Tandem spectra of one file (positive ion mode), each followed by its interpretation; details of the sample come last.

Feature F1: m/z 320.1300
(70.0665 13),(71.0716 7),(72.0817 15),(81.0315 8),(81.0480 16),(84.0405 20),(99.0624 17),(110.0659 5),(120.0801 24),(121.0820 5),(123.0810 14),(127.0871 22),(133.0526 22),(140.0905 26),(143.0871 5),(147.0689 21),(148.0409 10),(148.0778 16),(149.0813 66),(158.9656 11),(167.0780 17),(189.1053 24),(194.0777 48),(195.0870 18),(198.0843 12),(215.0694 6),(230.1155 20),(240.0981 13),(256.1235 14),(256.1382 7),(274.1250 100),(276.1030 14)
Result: Losses from the precursor: CH2O2 to 274.1250. Small ions: 123.0810 C8H11O+, 72.0817 C4H10N+. Observed at 209 s.

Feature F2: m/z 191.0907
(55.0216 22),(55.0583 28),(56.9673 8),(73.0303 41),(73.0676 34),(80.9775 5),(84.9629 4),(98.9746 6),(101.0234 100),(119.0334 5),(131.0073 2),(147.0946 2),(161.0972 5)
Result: Ion formula probably C8H15O5+. This ion alone may not settle the call. Much of the strong signal is not assigned to this ion. Observed at 227 s.

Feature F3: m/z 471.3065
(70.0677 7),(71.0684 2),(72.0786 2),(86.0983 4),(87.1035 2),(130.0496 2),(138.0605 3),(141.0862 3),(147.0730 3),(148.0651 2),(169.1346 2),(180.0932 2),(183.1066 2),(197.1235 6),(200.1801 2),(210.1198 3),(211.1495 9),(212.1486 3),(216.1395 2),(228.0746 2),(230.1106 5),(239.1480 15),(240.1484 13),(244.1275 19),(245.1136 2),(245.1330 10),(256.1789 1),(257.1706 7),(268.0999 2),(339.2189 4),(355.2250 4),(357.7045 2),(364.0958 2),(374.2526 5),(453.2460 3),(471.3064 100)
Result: Small ions: 169.1346 C9H17N2O+, 130.0496 C5H8NO3+. Observed at 208 s.

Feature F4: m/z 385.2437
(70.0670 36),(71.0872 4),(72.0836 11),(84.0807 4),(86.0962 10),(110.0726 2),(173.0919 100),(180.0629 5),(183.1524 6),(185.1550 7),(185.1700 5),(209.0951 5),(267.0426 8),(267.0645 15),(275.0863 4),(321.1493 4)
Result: Ion formula probably C18H33N4O5+. The call may need more than this one scan. Estimated probability 0.66. Observed at 208 s.
Fragment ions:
  84.0807 C5H10N+
  86.0962 C5H12N+
  173.0919 C7H13N2O3+
  180.0629 C4H10N3O5+
  185.1550 C11H21O2+

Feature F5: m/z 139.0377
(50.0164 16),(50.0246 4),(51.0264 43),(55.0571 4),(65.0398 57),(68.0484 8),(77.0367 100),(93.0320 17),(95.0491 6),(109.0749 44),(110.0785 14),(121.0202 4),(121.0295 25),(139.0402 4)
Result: Ion formula probably C7H7O3+. This scan alone may not settle the call. Much of the strong signal is not assigned to this ion. Observed at 220 s.

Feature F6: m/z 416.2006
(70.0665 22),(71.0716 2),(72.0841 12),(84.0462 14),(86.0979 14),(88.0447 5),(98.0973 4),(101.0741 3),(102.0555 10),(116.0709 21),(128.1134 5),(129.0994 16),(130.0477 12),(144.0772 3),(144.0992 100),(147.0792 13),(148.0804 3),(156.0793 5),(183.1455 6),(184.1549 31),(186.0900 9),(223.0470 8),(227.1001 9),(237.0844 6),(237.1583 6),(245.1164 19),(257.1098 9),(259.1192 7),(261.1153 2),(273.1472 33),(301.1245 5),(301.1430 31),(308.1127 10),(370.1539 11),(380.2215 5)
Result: Small ions: 116.0709 C5H10NO2+, 102.0555 C4H8NO2+. Observed at 209 s.

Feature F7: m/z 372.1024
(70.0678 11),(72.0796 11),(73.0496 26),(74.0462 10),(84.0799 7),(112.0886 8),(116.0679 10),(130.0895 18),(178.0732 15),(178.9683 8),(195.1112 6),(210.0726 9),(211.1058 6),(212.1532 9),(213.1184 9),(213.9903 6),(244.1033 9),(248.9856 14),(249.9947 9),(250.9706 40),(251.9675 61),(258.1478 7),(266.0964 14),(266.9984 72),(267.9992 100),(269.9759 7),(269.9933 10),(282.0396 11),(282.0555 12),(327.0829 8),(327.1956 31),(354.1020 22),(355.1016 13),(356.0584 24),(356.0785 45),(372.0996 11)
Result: Small ions: 84.0799 C5H10N+. Observed at 215 s.

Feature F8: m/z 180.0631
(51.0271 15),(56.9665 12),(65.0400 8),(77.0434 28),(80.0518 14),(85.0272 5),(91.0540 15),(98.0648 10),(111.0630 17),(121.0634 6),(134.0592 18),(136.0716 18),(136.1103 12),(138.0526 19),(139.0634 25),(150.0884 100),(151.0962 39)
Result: Losses from the precursor: C2H2O to 138.0526, CH2O2 to 134.0592. Observed at 211 s.

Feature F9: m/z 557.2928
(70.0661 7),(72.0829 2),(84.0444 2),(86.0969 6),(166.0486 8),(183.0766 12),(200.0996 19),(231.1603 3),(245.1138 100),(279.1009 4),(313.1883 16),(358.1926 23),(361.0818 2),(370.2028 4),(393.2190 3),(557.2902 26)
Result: Small ions: 86.0969 C5H12N+, 70.0661 C4H8N+. Observed at 210 s.

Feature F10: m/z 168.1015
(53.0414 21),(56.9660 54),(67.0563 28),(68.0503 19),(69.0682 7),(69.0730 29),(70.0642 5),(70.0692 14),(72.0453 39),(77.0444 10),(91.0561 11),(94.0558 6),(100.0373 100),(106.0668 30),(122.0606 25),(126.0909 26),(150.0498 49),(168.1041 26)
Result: Likely formula C9H13NO2 ([M+H]+, ion C9H14NO2+). Much of the strong signal is not assigned to this ion. Observed at 211 s.

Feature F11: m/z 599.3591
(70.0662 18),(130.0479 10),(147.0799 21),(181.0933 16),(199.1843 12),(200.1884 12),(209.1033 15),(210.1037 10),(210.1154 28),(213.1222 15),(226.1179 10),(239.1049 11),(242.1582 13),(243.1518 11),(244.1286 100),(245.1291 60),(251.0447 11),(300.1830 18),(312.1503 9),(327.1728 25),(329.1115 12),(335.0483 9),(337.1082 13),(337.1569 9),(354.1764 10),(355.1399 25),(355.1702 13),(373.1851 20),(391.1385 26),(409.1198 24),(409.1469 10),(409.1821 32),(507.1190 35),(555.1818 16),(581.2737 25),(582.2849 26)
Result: Likely formula C27H47N7O8 ([M+H]+, ion C27H48N7O8+). What was isolated is the M+1 isotope of that ion. Estimated probability 0.84. Observed at 226 s.

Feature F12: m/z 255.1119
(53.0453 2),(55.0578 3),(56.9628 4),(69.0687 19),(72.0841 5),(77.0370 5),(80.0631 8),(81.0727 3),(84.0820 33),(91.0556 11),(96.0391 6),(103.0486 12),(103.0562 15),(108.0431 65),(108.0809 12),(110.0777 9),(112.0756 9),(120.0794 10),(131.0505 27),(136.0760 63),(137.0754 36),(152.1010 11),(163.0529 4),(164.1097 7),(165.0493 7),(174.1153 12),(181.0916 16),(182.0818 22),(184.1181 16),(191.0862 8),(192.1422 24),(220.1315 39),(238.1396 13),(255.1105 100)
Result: Small ions: 108.0809 C7H10N+, 84.0820 C5H10N+. Commonly read as 84.0820 (lysine or pipecolate immonium), though other structures fit. Observed at 213 s.

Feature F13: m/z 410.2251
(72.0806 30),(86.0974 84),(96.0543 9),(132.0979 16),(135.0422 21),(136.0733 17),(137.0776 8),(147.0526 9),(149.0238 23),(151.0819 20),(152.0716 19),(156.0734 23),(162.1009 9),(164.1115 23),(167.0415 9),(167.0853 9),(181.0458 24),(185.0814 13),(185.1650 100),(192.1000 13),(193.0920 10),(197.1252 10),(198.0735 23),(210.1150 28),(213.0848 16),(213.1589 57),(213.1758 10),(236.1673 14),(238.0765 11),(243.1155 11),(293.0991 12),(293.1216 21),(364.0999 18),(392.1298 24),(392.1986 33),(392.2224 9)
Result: Small ions: 152.0716 C8H10NO2+, 86.0974 C5H12N+, 72.0806 C4H10N+. Commonly read as 86.0974 (leucine or isoleucine immonium), though other structures fit. Observed at 224 s.

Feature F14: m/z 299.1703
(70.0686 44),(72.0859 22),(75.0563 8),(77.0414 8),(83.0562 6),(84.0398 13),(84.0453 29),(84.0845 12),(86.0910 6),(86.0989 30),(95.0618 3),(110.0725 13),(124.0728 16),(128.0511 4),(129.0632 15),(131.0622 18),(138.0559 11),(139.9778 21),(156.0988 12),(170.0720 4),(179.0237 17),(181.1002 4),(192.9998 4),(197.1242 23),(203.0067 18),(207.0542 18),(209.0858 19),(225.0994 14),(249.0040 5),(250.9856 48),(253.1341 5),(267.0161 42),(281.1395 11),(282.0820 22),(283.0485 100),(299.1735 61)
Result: Small ions: 138.0559 C7H8NO2+, 84.0453 C4H6NO+, 75.0563 C2H7N2O+. Commonly read as 84.0453 (glutamate or glutamine fragment), though other structures fit. Observed at 213 s.

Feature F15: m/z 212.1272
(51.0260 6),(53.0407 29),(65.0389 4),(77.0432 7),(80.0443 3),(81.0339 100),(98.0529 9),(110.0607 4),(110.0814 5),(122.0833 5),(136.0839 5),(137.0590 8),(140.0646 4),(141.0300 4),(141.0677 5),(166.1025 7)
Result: Ion formula probably C11H18NO3+. Estimated probability 0.84. Observed at 219 s.
Fragment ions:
  81.0339 C5H5O+
  137.0590 C8H9O2+ (C3H9NO lost)

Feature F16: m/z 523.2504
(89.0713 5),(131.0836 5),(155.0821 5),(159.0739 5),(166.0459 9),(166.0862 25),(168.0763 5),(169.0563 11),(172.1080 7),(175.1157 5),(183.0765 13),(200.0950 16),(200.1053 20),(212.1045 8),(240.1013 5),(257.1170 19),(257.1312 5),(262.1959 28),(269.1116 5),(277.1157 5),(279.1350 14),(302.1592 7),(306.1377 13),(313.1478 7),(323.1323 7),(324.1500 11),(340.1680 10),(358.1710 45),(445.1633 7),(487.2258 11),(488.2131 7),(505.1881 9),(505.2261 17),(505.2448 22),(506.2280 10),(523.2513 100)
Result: Losses from the precursor: NH3 to 506.2280, H2O + NH3 to 488.2131. Small ions: 89.0713 C3H9N2O+. Observed at 216 s.

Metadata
Source given for the study: vinegar
Mass spectrometer: Agilent 5977B,  TripleTOF5600
Material: commercial vinegar
Dataset: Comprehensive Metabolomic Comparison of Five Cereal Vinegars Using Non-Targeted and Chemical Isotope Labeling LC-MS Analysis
Keywords: GC-MS, LC-MS
